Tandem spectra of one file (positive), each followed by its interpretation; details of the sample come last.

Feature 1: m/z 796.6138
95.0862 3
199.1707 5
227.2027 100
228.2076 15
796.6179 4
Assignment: Tentatively CCCCCCCCCCCC(=O)OCCOCCOCCOCCOCCOCCOCCOCCOCCOC(=O)CCCCCCCCCCC or a related isomer (C42H82O12, [M+NH4]+). Observed at 558 s.
Peak assignments: 796.6179 = C42H86NO12+ (precursor); 227.2027 = C14H27O2+; 199.1707 = C12H23O2+
Possible structures for C42H82O12 [M+NH4]+ (probability): CCCCCCCCCCCC(=O)OCCOCCOCCOCCOCCOCCOCCOCCOCCOC(=O)CCCCCCCCCCC (0.57); CCCCCCCCCCCCCC(=O)OCCOCCOCCOCCOCCOCCOCCOCCOCCOC(=O)CCCCCCCCC (in silico) (0.03); not listed (0.40)

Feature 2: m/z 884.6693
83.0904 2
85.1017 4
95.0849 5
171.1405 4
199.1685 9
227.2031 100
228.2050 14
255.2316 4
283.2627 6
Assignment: C46H94NO14+; most likely C46H90O14 as [M+NH4]+. No structure assigned. Observed at 554 s.
Peak assignments: 283.2627 = C18H35O2+; 255.2316 = C16H31O2+; 227.2031 = C14H27O2+; 199.1685 = C12H23O2+; 95.0849 = C7H11+
Possible structures for C46H90O14 [M+NH4]+ (probability): CCCCCCCCCCCC(=O)OCCOCCOCCOCCOCCOCCOCCOCCOCCOCCOCCOC(=O)CCCCCCCCCCC (0.30); CCCCCCCCCCCCCC(=O)OCCOCCOCCOCCOCCOCCOCCOCCOCCOCCOCCOC(=O)CCCCCCCCC (in silico) (0.08); not listed (0.62)

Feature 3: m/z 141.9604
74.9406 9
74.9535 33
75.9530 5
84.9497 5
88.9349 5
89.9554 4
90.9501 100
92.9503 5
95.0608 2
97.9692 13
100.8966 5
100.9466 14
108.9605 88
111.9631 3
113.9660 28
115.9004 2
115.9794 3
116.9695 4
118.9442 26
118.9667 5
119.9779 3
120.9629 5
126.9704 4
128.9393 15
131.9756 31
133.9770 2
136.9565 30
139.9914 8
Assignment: Reads as inorganic or metal-containing ion. Observed at 502 s.

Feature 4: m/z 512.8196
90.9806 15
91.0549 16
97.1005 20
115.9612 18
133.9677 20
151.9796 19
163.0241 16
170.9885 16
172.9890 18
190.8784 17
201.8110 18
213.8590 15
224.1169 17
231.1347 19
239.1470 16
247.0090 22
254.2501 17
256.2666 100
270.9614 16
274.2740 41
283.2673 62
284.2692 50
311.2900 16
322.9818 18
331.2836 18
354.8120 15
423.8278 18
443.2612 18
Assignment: Unassigned. Observed at 535 s.

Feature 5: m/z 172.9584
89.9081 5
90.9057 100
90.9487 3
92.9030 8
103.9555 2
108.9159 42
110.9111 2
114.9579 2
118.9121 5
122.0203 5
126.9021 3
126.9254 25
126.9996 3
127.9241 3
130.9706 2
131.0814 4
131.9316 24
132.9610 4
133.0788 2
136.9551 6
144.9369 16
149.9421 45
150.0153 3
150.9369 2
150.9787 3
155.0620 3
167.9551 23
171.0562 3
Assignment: Reads as inorganic or metal-containing ion. Observed at 501 s.

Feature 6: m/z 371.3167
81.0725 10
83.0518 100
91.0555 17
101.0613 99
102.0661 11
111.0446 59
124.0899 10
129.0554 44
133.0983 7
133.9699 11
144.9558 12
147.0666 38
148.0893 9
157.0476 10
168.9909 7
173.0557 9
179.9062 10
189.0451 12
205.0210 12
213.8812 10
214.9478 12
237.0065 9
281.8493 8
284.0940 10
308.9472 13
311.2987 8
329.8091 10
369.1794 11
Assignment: Composition C22H43O4+; not identified further. Observed at 530 s.
Peak assignments: 147.0666 = C6H11O4+; 129.0554 = C6H9O3+; 111.0446 = C6H7O2+; 101.0613 = C5H9O2+; 91.0555 = C7H7+

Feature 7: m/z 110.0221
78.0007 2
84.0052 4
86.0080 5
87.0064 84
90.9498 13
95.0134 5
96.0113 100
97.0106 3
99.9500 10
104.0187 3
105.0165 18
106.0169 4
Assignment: Not annotated. Observed at 517 s.

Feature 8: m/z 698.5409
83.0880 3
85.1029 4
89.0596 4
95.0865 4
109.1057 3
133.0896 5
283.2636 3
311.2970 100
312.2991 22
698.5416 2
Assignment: Likely CCCCCCCCCCCCCCCCCC(=O)OCCOCCOCCOCCOCCOCCOCCOCCOCCO or a close isomer (C36H72O11, [M+NH4]+). Class: Fatty Acyls. Observed at 502 s.
Peak assignments: 698.5416 = C36H76NO11+ (precursor); 311.2970 = C20H39O2+; 89.0596 = C4H9O2+
Possible structures for C36H72O11 [M+NH4]+ (probability): CCCCCCCCCCCCCCCCCC(=O)OCCOCCOCCOCCOCCOCCOCCOCCOCCO (0.71); not listed (0.29)

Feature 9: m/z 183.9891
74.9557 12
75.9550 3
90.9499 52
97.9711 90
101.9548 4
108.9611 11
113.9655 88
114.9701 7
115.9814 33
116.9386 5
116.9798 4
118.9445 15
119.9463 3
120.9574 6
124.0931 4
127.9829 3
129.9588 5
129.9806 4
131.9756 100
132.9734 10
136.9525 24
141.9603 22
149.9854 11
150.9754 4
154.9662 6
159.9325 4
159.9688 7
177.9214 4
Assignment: Reads as inorganic or metal-containing ion. Observed at 520 s.

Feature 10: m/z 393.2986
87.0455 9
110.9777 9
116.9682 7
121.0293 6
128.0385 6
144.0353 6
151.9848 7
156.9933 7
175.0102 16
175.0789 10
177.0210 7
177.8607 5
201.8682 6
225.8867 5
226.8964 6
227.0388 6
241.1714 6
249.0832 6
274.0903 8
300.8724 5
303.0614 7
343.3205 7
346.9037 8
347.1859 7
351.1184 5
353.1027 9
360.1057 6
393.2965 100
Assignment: Composition C22H42NaO4+; not identified further. Another ion of the same compound would help confirm this. Observed at 529 s.

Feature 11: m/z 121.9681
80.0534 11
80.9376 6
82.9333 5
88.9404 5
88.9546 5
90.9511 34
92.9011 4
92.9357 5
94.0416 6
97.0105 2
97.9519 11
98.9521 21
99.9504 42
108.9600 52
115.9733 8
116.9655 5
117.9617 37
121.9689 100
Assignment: Reads as inorganic or metal-containing ion. Observed at 524 s.

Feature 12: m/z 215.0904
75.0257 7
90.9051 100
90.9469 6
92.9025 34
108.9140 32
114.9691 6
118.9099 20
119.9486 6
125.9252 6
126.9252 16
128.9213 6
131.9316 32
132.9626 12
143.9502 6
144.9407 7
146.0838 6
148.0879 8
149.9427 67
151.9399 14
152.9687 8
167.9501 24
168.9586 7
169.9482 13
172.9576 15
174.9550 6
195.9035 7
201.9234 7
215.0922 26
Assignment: Reads as inorganic or metal-containing ion. This scan alone may not settle the call. Observed at 520 s.

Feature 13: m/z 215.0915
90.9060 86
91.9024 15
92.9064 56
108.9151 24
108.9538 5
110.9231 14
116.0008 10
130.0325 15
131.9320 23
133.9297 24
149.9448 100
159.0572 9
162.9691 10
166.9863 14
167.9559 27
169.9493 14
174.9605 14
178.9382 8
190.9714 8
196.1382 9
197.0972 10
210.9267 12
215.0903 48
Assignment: Reads as inorganic or metal-containing ion. Observed at 553 s.

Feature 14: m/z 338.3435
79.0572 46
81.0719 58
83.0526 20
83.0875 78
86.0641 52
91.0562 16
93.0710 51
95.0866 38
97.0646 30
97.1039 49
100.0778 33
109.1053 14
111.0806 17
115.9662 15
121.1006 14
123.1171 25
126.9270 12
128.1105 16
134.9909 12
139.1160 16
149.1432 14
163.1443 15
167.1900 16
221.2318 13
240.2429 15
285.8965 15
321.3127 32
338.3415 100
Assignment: Ion formula probably C22H44NO+. Much of the strong signal is not assigned to this ion. Observed at 513 s.

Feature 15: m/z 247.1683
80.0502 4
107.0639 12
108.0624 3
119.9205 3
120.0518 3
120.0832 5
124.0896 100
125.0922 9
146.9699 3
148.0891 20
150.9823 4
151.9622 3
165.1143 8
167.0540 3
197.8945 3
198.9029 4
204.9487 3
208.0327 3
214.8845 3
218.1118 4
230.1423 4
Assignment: Possibly a dimer of the ion at 124.0896. Candidate ion formulas, none certain: C16H23O2+ (28% of fragment height). Observed at 549 s.

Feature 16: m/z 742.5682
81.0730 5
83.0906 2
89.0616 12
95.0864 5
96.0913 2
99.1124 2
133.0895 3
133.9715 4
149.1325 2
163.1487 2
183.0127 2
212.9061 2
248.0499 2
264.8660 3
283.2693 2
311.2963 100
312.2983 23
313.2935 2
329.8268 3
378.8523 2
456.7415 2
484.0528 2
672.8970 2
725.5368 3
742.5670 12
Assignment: Tentatively CCCCCCCCCCCCCCCCCC(=O)OCCOCCOCCOCCOCCOCCOCCOCCOCCOCCO or a related isomer (C38H76O12, [M+NH4]+). Observed at 501 s.
Peak assignments: 742.5670 = C38H80NO12+ (precursor); 311.2963 = C20H39O2+; 95.0864 = C7H11+
Possible structures for C38H76O12 [M+NH4]+ (probability): CCCCCCCCCCCCCCCCCC(=O)OCCOCCOCCOCCOCCOCCOCCOCCOCCOCCO (0.65); not listed (0.35)

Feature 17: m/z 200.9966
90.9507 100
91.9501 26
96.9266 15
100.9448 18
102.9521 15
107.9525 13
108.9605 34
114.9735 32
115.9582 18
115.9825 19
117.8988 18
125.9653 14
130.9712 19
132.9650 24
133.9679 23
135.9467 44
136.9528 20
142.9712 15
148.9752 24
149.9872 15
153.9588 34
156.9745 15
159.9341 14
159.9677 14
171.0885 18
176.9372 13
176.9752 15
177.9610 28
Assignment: Neutral losses: C2H5NO2 to 125.9653. Observed at 511 s.

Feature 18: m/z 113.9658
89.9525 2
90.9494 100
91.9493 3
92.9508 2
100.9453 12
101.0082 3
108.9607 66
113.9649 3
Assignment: Probably not a sample metabolite as such: iron adduct ion, FeC2H4NO+. Observed at 529 s.

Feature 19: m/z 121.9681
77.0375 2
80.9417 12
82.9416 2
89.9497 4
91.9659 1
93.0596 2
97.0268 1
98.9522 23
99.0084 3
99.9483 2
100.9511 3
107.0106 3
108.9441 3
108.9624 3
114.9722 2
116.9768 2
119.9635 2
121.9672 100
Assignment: Reads as inorganic or metal-containing ion. Observed at 559 s.

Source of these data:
Organisms in the study include: Mus musculus, Trypanosoma cruzi
Acquired on: maXis
Dataset: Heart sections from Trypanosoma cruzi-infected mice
